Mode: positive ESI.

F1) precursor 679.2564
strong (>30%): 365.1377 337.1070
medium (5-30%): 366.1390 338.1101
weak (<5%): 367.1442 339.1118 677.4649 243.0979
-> Formula candidates: C40H39O10+ 0.18. tR 635 s.

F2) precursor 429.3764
strong (>30%): 165.0932 [C10H13O2+]
medium (5-30%): 177.0930 [C11H13O2+] 164.0851 205.1252 [C13H17O2+] 163.1131 [C11H15O+] 191.1074 [C12H15O2+] 429.3764 [C29H49O2+ precursor] 149.0973 [C10H13O+] 166.0963
weak (<5%): 137.0966 [C9H13O+] 219.1393 [C14H19O2+] 233.1542 [C15H21O2+] 178.0969 136.0897
-> C29H49O2+; most likely C29H48O2 as [M+H]+. No structure assigned. Likely class: Prenol lipids. tR 638 s.
Possible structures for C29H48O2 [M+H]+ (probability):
C=C(C)CCCC(C)CCCC(C)CCCC1(C)CCc2c(C)c(O)c(C)c(C)c2O1 0.30
C=C(C)C(CCC(C)CCCC(C)C)CCC1(C)CCc2c(C)c(O)c(C)c(C)c2O1 0.03
not listed 0.67

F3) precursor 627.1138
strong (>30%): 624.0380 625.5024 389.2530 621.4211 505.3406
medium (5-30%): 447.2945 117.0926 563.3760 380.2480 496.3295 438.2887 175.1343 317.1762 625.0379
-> Unassigned. tR 640 s.

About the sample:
Organism or sample type: Homo sapiens
Mass spectrometer: maXis
Preparation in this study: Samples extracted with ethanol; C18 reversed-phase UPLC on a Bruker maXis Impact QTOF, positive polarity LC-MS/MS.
Material: oral cavity swab
Method: C18 RP-UPLC maXis Impact positive mode
Clinical group: healthy late preterm infant
MassIVE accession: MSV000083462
